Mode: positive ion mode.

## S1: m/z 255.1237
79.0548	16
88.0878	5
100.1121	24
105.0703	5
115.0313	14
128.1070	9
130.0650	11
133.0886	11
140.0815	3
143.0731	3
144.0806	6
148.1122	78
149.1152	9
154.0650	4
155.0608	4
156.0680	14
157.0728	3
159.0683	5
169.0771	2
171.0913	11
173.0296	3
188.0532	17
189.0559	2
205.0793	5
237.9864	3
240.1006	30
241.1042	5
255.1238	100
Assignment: Best ion formula, uncertain: C14H15N4O+. The call may need more than this one scan. tR 7.3 min.

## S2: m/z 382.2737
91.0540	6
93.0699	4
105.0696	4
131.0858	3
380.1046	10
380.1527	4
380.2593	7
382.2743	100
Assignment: Best ion formula, uncertain: C25H36NO2+. tR 6.9 min.

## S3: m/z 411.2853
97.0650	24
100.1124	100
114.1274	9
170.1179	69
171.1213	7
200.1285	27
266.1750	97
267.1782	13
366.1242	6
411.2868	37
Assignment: Best ion formula, uncertain: C22H39N2O5+. tR 7.6 min.
Annotated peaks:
- m/z 411.2868 C22H39N2O5+ (precursor)
- m/z 266.1750 C15H24NO3+ (loss of C7H15NO2)
- m/z 200.1285 C10H18NO3+
- m/z 170.1179 C9H16NO2+
- m/z 114.1274 C7H16N+
- m/z 100.1124 C6H14N+
- m/z 97.0650 C6H9O+

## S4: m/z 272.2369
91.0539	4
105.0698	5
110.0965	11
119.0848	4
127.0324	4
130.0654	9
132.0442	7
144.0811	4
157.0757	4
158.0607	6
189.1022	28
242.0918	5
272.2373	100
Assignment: Low-mass fragments fit 144.0811 C10H10N+, 130.0654 C9H8N+, 110.0965 C7H12N+, 105.0698 C8H9+, 91.0539 C7H7+. No confident formula. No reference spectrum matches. tR 7.3 min.

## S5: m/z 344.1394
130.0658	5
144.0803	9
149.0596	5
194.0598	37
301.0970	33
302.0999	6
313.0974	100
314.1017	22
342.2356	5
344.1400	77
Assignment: Best ion formula, uncertain: C21H18N3O2+. tR 6.9 min.
Ranked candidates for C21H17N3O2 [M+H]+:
- C=c1c(=CC=NC)c(Nc2cccc(C)c2)nc2cc(C(=O)O)c#cc12 0.12
- something else 0.88
Annotated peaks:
- m/z 344.1400 C21H18N3O2+ (precursor)
- m/z 313.0974 C20H13N2O2+ (loss of CH5N)
- m/z 301.0970 C19H13N2O2+ (loss of C2H5N)
- m/z 194.0598 C13H8NO+ (loss of C8H10N2O)
- m/z 149.0596 C9H9O2+ (loss of C12H9N3)
- m/z 144.0803 C10H10N+
- m/z 130.0658 C9H8N+

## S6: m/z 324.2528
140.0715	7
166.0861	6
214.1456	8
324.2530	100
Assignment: Composition C19H34NO3+; not identified further. tR 7.6 min.
Annotated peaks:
- m/z 324.2530 C19H34NO3+ (precursor)
- m/z 166.0861 C9H12NO2+ (loss of C10H22O)
- m/z 140.0715 C7H10NO2+ (loss of C12H24O)

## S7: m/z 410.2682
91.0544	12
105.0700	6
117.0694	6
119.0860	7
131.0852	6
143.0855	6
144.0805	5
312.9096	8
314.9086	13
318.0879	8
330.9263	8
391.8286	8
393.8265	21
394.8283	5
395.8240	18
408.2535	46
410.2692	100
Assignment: Low-mass fragments fit 144.0805 C10H10N+, 143.0855 C11H11+, 131.0852 C10H11+, 119.0860 C9H11+, 117.0694 C9H9+, 105.0700 C8H9+, 91.0544 C7H7+. No confident formula. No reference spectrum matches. tR 6.8 min.

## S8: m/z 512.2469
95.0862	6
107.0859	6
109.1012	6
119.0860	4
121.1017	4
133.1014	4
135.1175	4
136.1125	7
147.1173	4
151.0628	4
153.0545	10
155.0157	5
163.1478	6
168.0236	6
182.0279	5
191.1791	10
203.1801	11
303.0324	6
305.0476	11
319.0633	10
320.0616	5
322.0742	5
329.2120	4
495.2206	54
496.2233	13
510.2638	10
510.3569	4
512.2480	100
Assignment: Losses from the precursor: NH3 to 495.2206. Low-mass fragments fit 163.1478 C12H19+, 147.1173 C11H15+, 136.1125 C9H14N+, 135.1175 C10H15+, 133.1014 C10H13+, 121.1017 C9H13+, 119.0860 C9H11+, 109.1012 C8H13+, 107.0859 C8H11+, 95.0862 C7H11+. No confident formula. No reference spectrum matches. tR 7.8 min.

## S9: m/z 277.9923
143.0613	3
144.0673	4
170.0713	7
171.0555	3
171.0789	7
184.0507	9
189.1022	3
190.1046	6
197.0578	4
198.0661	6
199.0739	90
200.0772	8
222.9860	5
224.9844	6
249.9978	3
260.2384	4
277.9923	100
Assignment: C11H9BrN3O+; most likely C11H8BrN3O as [M+H]+. No structure assigned. tR 7.2 min.
Annotated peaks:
- m/z 277.9923 C11H9BrN3O+ (precursor)
- m/z 222.9860 C9H8BrN2+ (loss of C2HNO)
- m/z 199.0739 C11H9N3O+•
- m/z 198.0661 C11H8N3O+ (loss of HBr)
- m/z 184.0507 C10H6N3O+ (loss of CH3Br)
- m/z 170.0713 C10H8N3+ (loss of CHBrO)

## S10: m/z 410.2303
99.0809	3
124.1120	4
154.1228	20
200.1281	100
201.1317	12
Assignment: Formula candidates: C17H36N3O6S+ (95% of fragment height). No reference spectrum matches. tR 7.4 min.

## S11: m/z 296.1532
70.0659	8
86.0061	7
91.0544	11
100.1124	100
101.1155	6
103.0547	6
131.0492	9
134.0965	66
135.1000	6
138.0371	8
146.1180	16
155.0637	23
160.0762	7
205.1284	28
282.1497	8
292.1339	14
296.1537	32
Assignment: Low-mass fragments fit 134.0965 C9H12N+, 103.0547 C8H7+, 100.1124 C6H14N+, 91.0544 C7H7+, 70.0659 C4H8N+. No confident formula. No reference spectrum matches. tR 7.5 min.

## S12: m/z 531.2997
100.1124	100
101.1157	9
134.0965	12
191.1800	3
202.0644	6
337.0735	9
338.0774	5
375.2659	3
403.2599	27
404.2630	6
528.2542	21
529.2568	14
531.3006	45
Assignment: Low-mass fragments fit 134.0965 C9H12N+, 100.1124 C6H14N+. Formula candidates: C36H39N2O2+ (56% of fragment height). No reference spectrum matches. tR 7.4 min.

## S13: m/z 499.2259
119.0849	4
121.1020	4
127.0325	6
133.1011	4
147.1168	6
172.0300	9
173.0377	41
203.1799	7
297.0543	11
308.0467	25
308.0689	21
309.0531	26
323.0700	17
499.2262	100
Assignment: Low-mass fragments fit 147.1168 C11H15+, 133.1011 C10H13+, 121.1020 C9H13+. Formula candidates: C27H35N2O5S+ (100% of fragment height). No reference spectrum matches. tR 7.5 min.

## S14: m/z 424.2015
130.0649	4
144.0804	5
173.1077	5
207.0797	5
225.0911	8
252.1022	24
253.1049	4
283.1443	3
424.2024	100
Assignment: Low-mass fragments fit 144.0804 C10H10N+, 130.0649 C9H8N+. No confident formula. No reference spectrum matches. tR 6.9 min.

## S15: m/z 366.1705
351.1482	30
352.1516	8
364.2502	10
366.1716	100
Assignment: Best ion formula, uncertain: C22H24NO4+. tR 7.3 min.
Annotated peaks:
- m/z 366.1716 C22H24NO4+ (precursor)
- m/z 351.1482 C21H21NO4+•

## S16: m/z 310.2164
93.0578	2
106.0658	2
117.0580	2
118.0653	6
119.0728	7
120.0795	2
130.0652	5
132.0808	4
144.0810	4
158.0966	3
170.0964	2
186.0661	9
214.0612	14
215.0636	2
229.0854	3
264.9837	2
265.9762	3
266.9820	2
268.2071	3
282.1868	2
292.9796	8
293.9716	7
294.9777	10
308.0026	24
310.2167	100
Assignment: Losses from the precursor: C2H2O to 268.2071. Low-mass fragments fit 170.0964 C12H12N+, 158.0966 C11H12N+, 144.0810 C10H10N+, 132.0808 C9H10N+, 130.0652 C9H8N+, 118.0653 C8H8N+, 106.0658 C7H8N+. No confident formula. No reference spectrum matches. tR 7.5 min.

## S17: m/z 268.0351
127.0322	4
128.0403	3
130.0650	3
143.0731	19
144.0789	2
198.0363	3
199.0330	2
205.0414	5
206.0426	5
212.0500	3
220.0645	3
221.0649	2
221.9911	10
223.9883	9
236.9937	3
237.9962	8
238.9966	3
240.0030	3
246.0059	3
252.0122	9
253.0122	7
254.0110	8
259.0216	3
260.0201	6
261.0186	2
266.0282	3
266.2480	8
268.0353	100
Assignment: Losses from the precursor: C2H4 to 240.0030, CH5N to 236.9937. Low-mass fragments fit 130.0650 C9H8N+. No confident formula. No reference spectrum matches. tR 6.8 min.

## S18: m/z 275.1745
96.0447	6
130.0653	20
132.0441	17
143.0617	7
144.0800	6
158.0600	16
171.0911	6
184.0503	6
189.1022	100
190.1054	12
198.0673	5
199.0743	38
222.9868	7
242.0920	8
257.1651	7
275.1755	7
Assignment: C16H23N2O2+; most likely C16H22N2O2 as [M+H]+. No structure assigned. tR 7.2 min.
Annotated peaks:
- m/z 275.1755 C16H23N2O2+ (precursor)
- m/z 257.1651 C16H21N2O+ (loss of H2O)
- m/z 189.1022 C11H13N2O+ (loss of C5H10O)
- m/z 171.0911 C11H11N2+ (loss of C5H12O2)
- m/z 158.0600 C10H8NO+ (loss of C6H15NO)
- m/z 144.0800 C10H10N+ (loss of C6H13NO2)
- m/z 132.0441 C8H6NO+ (loss of C8H17NO)
- m/z 130.0653 C9H8N+ (loss of C7H15NO2)
- m/z 96.0447 C5H6NO+ (loss of C11H17NO)

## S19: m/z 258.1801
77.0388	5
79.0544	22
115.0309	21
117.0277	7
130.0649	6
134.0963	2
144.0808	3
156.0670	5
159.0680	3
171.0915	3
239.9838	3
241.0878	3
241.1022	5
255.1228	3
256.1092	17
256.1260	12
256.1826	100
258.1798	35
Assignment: Low-mass fragments fit 79.0544 C6H7+. No confident formula. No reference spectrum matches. tR 7.3 min.

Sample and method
Sample origin: Smenospongia (sponge)
Study design: Marine sponges of many genera from several tropical locations were profiled by LC-MS/MS to study bromotyrosine alkaloids and their link to the microbiome. The design is observational, comparing sponge genera, with technical replicate injections per specimen.
Material: frozen sponge tissue
Setting: Florida Keys
Extract: dichloromethane-methanol (1:1)
Method: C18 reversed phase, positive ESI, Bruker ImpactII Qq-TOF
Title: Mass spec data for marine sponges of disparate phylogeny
